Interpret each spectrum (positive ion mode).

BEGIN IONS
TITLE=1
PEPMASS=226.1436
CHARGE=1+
226.143 100 C12H20NO3+ (precursor)
91.054 45 C7H7+ loss of C5H13NO3
208.132 35 C12H18NO2+ loss of H2O
138.091 18 C8H12NO+ loss of C4H8O2
185.128 12
117.980 7
181.100 7
208.074 6
103.998 5
59.958 5
END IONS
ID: Tentative composition C12H20NO3+. This spectrum alone may not be enough to confirm it. Confidence 0.80. Eluted at 3141 s.

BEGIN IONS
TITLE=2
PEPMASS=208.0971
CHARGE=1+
120.081 100 C8H10N+ loss of C3H4O3
166.086 30 C9H12NO2+ loss of C2H2O
162.091 17 C10H12NO+ loss of CH2O2
136.075 5 C8H10NO+ loss of C3H4O2
84.960 4
190.121 2
135.068 2
91.884 2
END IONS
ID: [M+H]+ of C11H13NO3; best candidate, uncertain: N-acetylphenylalanine, CC(=O)NC(Cc1ccccc1)C(=O)O. Class: Carboxylic acids and derivatives. Confidence 0.61. Eluted at 3142 s.
Ranked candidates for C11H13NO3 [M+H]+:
  N-acetylphenylalanine, CC(=O)NC(Cc1ccccc1)C(=O)O, p=0.61
  none of these, p=0.39

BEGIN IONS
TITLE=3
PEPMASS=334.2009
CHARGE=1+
230.117 100 C14H16NO2+ loss of C5H12O2
248.127 48 C14H18NO3+ loss of C5H10O
166.049 41 C8H8NO3+ loss of C11H20O
334.199 12 C19H28NO4+ (precursor)
148.039 8 C8H6NO2+ loss of C11H22O2
69.071 7 C5H9+
171.192 7
207.922 6
252.124 6 C13H18NO4+ loss of C6H10
312.899 6
END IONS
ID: C19H28NO4+; most likely C19H27NO4 as [M+H]+. No structure assigned. Class: Benzene and substituted derivatives. Confidence 0.84. Eluted at 3147 s.

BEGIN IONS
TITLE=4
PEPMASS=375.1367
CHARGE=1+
95.049 100 C6H7O+
67.055 30 C5H7+
150.037 15 C8H8NS+
221.074 15 C11H13N2OS+ loss of C8H10O3
204.047 14 C11H10NOS+ loss of C8H13NO3
176.053 13 C10H10NS+ loss of C9H13NO4
375.132 10 C19H23N2O4S+ (precursor)
162.022 8 C5H8NO3S+
90.019 6 C2H4NO3+
63.887 5
END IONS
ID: Tentative composition C19H23N2O4S+. Confidence 0.61. Eluted at 3151 s.

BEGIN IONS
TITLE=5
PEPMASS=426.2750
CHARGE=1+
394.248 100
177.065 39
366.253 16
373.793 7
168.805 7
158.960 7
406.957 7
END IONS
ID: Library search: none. Ranked ion formulas (unconfirmed): C25H36N3O3+ 0.21. Precursor loses CH4O to 394.248, C2H4O2 to 366.253. Eluted at 3152 s.

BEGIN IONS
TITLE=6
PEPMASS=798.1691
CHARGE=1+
130.050 100 C5H8NO3+
122.027 40 C3H8NO2S+
557.106 32
84.045 20 C4H6NO+
575.115 20
529.111 18 C29H21O10+
511.101 17
573.099 16
164.037 15 C5H10NO3S+
571.124 13
END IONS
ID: Tentative composition C37H36NO17S+. Confidence 0.81. Eluted at 3154 s.

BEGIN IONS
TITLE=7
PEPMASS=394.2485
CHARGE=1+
394.247 100 C24H32N3O2+ (precursor)
377.221 49 C24H29N2O2+ loss of NH3
162.066 12 C8H8N3O+
334.104 11
269.153 7 C18H21O2+ loss of C6H11N3
315.177 4
349.228 4 C23H29N2O+ loss of CH3NO
191.786 4
168.871 4
92.970 3
END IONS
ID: Ion formula C24H32N3O2+; adduct and structure open. A better scan would help confirm this. Confidence 0.96. Eluted at 3170 s.

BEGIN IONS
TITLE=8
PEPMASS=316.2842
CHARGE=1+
316.283 100 C18H38NO3+ (precursor)
87.044 98 C4H7O2+
256.262 89 C16H34NO+ loss of C2H4O2
88.076 8 C4H10NO+
230.247 7 C14H32NO+ loss of C4H6O2
102.091 4 C5H12NO+
274.272 2
END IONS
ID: Tentatively 2-[dodecyl(2-hydroxyethyl)amino]ethyl acetate, CCCCCCCCCCCCN(CCO)CCOC(C)=O or a related isomer (C18H37NO3, [M+H]+). Confidence 0.59. Eluted at 3180 s.
Ranked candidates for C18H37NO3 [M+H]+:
  2-[dodecyl(2-hydroxyethyl)amino]ethyl acetate, CCCCCCCCCCCCN(CCO)CCOC(C)=O, p=0.59
  none of these, p=0.41

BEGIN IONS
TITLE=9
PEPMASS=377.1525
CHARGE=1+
218.063 100 C12H12NOS+ loss of C7H13NO3
190.053 69 C7H12NO3S+ loss of C12H13NO
69.034 64 C4H5O+
114.091 61 C6H12NO+
146.063 60 C6H12NOS+
158.081 36 C7H12NO3+
220.078 36 C12H14NOS+ loss of C7H11NO3
221.074 35 C11H13N2OS+ loss of C8H12O3
150.037 32 C8H8NS+
77.006 23 C2H5OS+
END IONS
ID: Tentative composition C19H25N2O4S+. Confidence 0.72. Eluted at 3202 s.

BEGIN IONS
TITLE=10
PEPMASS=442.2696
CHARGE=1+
177.065 100 C9H9N2O2+
219.076 81 C11H11N2O3+
424.258 43 C25H34N3O3+ loss of H2O
175.086 35 C10H11N2O+
442.268 24 C25H36N3O4+ (precursor)
187.050 15 C10H7N2O2+
176.070 11 C10H10NO2+
224.200 11 C14H26NO+
201.065 9 C11H9N2O2+
222.903 6
END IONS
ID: Tentative composition C25H36N3O4+. Confidence 0.81. Eluted at 3204 s.

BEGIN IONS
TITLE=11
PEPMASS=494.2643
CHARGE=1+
256.132 100 C16H18NO2+
198.127 33 C14H16N+
202.086 32 C12H12NO2+
144.080 12 C10H10N+
69.071 11 C5H9+
295.128 10 C14H19N2O5+ loss of C14H17N
214.122 10 C14H16NO+
188.070 8 C11H10NO2+
200.070 6 C12H10NO2+
252.173 5 C18H22N+
END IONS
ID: C28H36N3O5+; most likely C28H35N3O5 as [M+H]+. No structure assigned. Confidence 0.86. Eluted at 3216 s.

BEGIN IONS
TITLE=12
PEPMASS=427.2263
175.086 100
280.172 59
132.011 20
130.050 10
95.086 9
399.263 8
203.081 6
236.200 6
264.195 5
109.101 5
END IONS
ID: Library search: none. Ranked ion formulas (unconfirmed): C21H35N2O5S+ 0.16. Small ions: 130.050 C5H8NO3+, 109.101 C8H13+, 95.086 C7H11+. Eluted at 3222 s.

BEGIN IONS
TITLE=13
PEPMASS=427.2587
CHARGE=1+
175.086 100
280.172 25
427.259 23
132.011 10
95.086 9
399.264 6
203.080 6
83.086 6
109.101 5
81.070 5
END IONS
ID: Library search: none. Formula: undetermined. Small ions: 109.101 C8H13+, 95.086 C7H11+, 83.086 C6H11+, 81.070 C6H9+. Eluted at 3227 s.

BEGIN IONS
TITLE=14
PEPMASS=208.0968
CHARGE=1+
120.081 100 C8H10N+ loss of C3H4O3
166.086 30 C9H12NO2+ loss of C2H2O
162.091 12 C10H12NO+ loss of CH2O2
136.076 5 C8H10NO+ loss of C3H4O2
84.960 3
190.122 2
148.076 2
END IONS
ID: [M+H]+ of C11H13NO3; best candidate, uncertain: N-acetylphenylalanine, CC(=O)NC(Cc1ccccc1)C(=O)O. Class: Carboxylic acids and derivatives. Confidence 0.61. Eluted at 3254 s.
Ranked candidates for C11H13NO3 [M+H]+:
  N-acetylphenylalanine, CC(=O)NC(Cc1ccccc1)C(=O)O, p=0.61
  none of these, p=0.39

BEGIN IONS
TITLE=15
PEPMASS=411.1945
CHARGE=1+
323.177 100 C17H27N2O2S+ loss of C3H4O3
264.141 48 C15H22NOS+ loss of C5H9NO4
369.182 36 C18H29N2O4S+ loss of C2H2O
305.167 26 C17H25N2OS+ loss of C3H6O4
296.166 19 C16H26NO2S+ loss of C4H5NO3
352.156 19 C18H26NO4S+ loss of C2H5NO
278.157 15 C16H24NOS+ loss of C4H7NO4
230.152 14 C15H20NO+ loss of C5H11NO4S
136.075 13 C8H10NO+
130.050 12 C5H8NO3+
END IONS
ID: C20H31N2O5S+; most likely C20H30N2O5S as [M+H]+. No structure assigned. Class: Carboxylic acids and derivatives. Confidence 0.76. Eluted at 3263 s.

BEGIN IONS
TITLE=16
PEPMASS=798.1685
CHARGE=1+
146.026 100 C5H8NO2S+
122.027 97 C3H8NO2S+
557.105 89
515.095 51 C28H19O10+
497.084 45 C28H17O9+
164.037 45 C5H10NO3S+
539.096 42
575.118 42
511.101 32 C29H19O9+
529.112 30
END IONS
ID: Tentative composition C37H36NO17S+. Confidence 0.81. Eluted at 3267 s.

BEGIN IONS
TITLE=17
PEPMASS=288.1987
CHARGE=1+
224.200 100 C14H26NO+ loss of CH4OS
95.086 35 C7H11+ loss of C8H19NO2S
181.158 33 C12H21O+ loss of C3H9NOS
97.101 28 C7H13+ loss of C8H17NO2S
163.147 22 C12H19+ loss of C3H11NO2S
87.081 20 C5H11O+
83.086 17 C6H11+
199.091 17
121.101 14 C9H13+ loss of C6H17NO2S
97.065 13 C6H9O+ loss of C9H21NOS
END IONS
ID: C15H30NO2S+; most likely C15H29NO2S as [M+H]+. No structure assigned. Confidence 0.70. Eluted at 3270 s.

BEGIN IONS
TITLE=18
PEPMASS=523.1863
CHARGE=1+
217.049 100 C12H9O4+
223.122 13 C15H15N2+
472.470 11
472.526 11
467.122 10 C27H19N2O6+ loss of C4H8
243.027 9 C13H7O5+
251.082 8 C15H11N2O2+
209.071 7 C13H9N2O+
196.112 6 C14H14N+
143.038 6
END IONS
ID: Tentative composition C31H27N2O6+. Confidence 0.74. Eluted at 3287 s.

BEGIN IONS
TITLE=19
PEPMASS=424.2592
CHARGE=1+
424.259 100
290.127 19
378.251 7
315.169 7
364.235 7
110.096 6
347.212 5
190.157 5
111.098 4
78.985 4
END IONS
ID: Tentative composition C25H34N3O3+. A better scan would help confirm this. Eluted at 3291 s.

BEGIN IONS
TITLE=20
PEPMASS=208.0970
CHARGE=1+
120.081 100 C8H10N+ loss of C3H4O3
166.086 26 C9H12NO2+ loss of C2H2O
162.091 13 C10H12NO+ loss of CH2O2
136.075 5 C8H10NO+ loss of C3H4O2
91.878 3
END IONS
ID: [M+H]+ of C11H13NO3; best candidate, uncertain: N-acetylphenylalanine, CC(=O)NC(Cc1ccccc1)C(=O)O. Class: Carboxylic acids and derivatives. Confidence 0.61. Eluted at 3322 s.
Ranked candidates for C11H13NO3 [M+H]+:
  N-acetylphenylalanine, CC(=O)NC(Cc1ccccc1)C(=O)O, p=0.61
  none of these, p=0.39

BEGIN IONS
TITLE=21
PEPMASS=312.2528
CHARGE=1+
262.215 100 C17H28NO+ loss of CH6O2
280.227 58 C17H30NO2+ loss of CH4O
234.222 44 C16H28N+ loss of C2H6O3
164.106 13 C10H14NO+ loss of C8H20O2
150.091 10 C9H12NO+ loss of C9H22O2
178.122 7
218.844 6
54.906 5
END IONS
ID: C18H34NO3+; most likely C18H33NO3 as [M+H]+. No structure assigned. Confidence 0.80. Eluted at 3351 s.

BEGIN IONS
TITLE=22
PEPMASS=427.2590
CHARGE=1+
175.086 100 C10H11N2O+
427.258 21 C25H35N2O4+ (precursor)
399.263 10 C24H35N2O3+ loss of CO
95.086 8 C7H11+
109.101 7 C8H13+
83.086 6 C6H11+
203.081 5 C11H11N2O2+
179.179 4 C13H23+
81.070 4 C6H9+
197.189 4 C13H25O+
END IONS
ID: Tentative composition C25H35N2O4+. This spectrum alone may not be enough to confirm it. Confidence 0.54. Eluted at 3359 s.

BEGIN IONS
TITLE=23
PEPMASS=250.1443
232.169 100
190.122 89 C12H16NO+ loss of C2H4O2
122.060 79 C7H8NO+ loss of C7H12O2
136.075 57 C8H10NO+ loss of C6H10O2
204.174 36
148.075 25 C9H10NO+ loss of C5H10O2
138.091 15 C8H12NO+ loss of C6H8O2
152.106 8 C9H14NO+ loss of C5H6O2
108.044 8 C6H6NO+ loss of C8H14O2
167.143 7 C11H19O+ loss of C3HNO2
END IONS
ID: Ion formula C14H20NO3+; adduct and structure open. Confidence 0.99. Eluted at 3370 s.

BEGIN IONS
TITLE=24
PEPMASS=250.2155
250.215 100 C16H28NO+ (precursor)
232.169 58
122.060 52 C7H8NO+ loss of C9H20
190.122 40
136.075 37 C8H10NO+ loss of C8H18
204.174 22 C14H22N+ loss of C2H6O
148.075 18
138.091 7 C8H12NO+ loss of C8H16
67.055 5 C5H7+ loss of C11H21NO
110.060 5 C6H8NO+ loss of C10H20
END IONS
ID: Tentative composition C16H28NO+. Confidence 0.71. Eluted at 3371 s.

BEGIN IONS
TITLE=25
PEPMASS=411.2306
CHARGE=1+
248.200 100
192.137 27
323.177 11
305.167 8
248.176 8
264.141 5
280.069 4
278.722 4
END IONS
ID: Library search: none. Ranked ion formulas (unconfirmed): C21H35N2O4S+ 0.28. Eluted at 3377 s.

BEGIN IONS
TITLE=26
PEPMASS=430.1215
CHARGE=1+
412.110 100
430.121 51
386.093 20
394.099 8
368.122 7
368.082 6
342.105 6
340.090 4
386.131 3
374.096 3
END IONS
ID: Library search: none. Ranked ion formulas (unconfirmed): C24H20N3O3S+ 0.37. Precursor loses H2O to 412.110. Eluted at 3390 s.

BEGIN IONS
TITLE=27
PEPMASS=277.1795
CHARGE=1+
235.168 100 C15H23O2+ loss of C2H2O
277.178 95 C17H25O3+ (precursor)
57.071 11 C4H9+
179.105 6 C11H15O2+ loss of C6H10O
149.022 5 C8H5O3+ loss of C9H20
89.001 4
59.006 3
END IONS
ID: Tentatively (2,6-ditert-butyl-4-formylphenyl) acetate, CC(=O)Oc1c(C(C)(C)C)cc(C=O)cc1C(C)(C)C or a related isomer (C17H24O3, [M+H]+). Confidence 0.50. Eluted at 3395 s.
Ranked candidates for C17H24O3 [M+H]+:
  (2,6-ditert-butyl-4-formylphenyl) acetate, CC(=O)Oc1c(C(C)(C)C)cc(C=O)cc1C(C)(C)C, p=0.21
  (2,4-ditert-butyl-6-formylphenyl) acetate, CC(=O)Oc1c(C=O)cc(C(C)(C)C)cc1C(C)(C)C, p=0.05
  (3,6-ditert-butyl-2-formylphenyl) acetate, CC(=O)Oc1c(C(C)(C)C)ccc(C(C)(C)C)c1C=O, p=0.03
  CC(=O)OC=C1C=C(C(C)(C)C)C(=O)C(C(C)(C)C)=C1, p=0.03
  none of these, p=0.68

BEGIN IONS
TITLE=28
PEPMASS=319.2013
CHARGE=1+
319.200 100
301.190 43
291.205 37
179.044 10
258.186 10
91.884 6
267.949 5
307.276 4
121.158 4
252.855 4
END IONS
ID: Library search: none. Ranked ion formulas (unconfirmed): C18H27N2O3+ 0.95. The first would be C18H26N2O3 as [M+H]+. If C18H27N2O3+: main product ions: 301.190 C18H25N2O2+, 291.205 C17H27N2O2+, 258.186 C17H24NO+, 179.044 C8H7N2O3+. Precursor loses H2O to 301.190, CO to 291.205. Eluted at 3401 s.

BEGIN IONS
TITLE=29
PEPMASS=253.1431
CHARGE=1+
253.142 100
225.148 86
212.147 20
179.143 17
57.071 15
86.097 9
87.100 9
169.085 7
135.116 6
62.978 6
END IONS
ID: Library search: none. Formula: undetermined. Precursor loses CO to 225.148, C2H2O3 to 179.143. Small ions: 86.097 C5H12N+, 57.071 C4H9+. Eluted at 3416 s.

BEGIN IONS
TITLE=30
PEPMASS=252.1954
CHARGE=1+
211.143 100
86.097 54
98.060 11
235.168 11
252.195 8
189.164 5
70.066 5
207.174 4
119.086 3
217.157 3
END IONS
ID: Ion formula C15H26NO2+; adduct and structure open. Much of the strong signal is not assigned to this ion. Eluted at 3421 s.

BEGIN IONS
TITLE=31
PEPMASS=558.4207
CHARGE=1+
59.050 100 C3H7O+
117.091 34 C6H13O2+
57.034 13 C3H5O+
472.520 7
472.577 6
175.132 6 C9H19O3+
472.461 5
437.763 3
END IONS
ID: Likely PPG (9), CC(O)COC(C)COC(C)COC(C)COC(C)COC(C)COC(C)COC(C)COC(C)CO (C27H56O10, [M+NH4]+). Class: Organooxygen compounds. Confidence 0.86. Eluted at 3425 s.
Ranked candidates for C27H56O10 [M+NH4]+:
  PPG (9), CC(O)COC(C)COC(C)COC(C)COC(C)COC(C)COC(C)COC(C)COC(C)CO, p=0.86
  none of these, p=0.14

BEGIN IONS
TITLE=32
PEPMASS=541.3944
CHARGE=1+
59.050 100 C3H7O+
117.091 27 C6H13O2+
472.522 12
472.578 10
472.460 8
57.034 8 C3H5O+
327.006 5
122.856 5
133.958 5
103.112 4 C6H15O+
END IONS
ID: [M+H]+ of C27H56O10; best candidate, uncertain: PPG (9), CC(O)COC(C)COC(C)COC(C)COC(C)COC(C)COC(C)COC(C)COC(C)CO. Class: Organooxygen compounds. Confidence 0.59. Eluted at 3446 s.
Ranked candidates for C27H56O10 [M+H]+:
  PPG (9), CC(O)COC(C)COC(C)COC(C)COC(C)COC(C)COC(C)COC(C)COC(C)CO, p=0.59
  none of these, p=0.41

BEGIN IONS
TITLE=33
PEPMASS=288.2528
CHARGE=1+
288.252 100 C16H34NO3+ (precursor)
242.247 44 C15H32NO+ loss of CH2O2
199.091 36
88.076 27 C4H10NO+
74.061 13 C3H8NO+
120.066 10 C4H10NO3+ loss of C12H24
204.045 7
228.927 7
224.199 7 C14H26NO+ loss of C2H8O2
270.241 7 C16H32NO2+ loss of H2O
END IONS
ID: C16H34NO3+; most likely C16H33NO3 as [M+H]+. No structure assigned. Class: Carboxylic acids and derivatives. Confidence 0.89. Eluted at 3460 s.
Ranked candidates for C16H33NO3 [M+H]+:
  2-(dodecylamino)-4-hydroxybutanoic acid, CCCCCCCCCCCCNC(CCO)C(=O)O, p=0.12
  2-(2-hydroxyethylamino)tetradecanoic acid, CCCCCCCCCCCCC(NCCO)C(=O)O, p=0.03
  none of these, p=0.85

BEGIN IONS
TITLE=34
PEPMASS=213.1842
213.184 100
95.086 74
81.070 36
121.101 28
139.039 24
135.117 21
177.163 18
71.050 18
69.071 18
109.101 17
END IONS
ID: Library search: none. Formula: undetermined. Precursor loses 2 H2O to 177.163. Small ions: 109.101 C8H13+, 95.086 C7H11+, 81.070 C6H9+, 71.050 C4H7O+. Eluted at 3497 s.

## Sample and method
Organism: Streptomyces coelicolor
Acquired on: Diones UltiMate 3000
Preparation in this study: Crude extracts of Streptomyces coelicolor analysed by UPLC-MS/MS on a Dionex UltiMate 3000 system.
Study: Streptomyces data August 2019
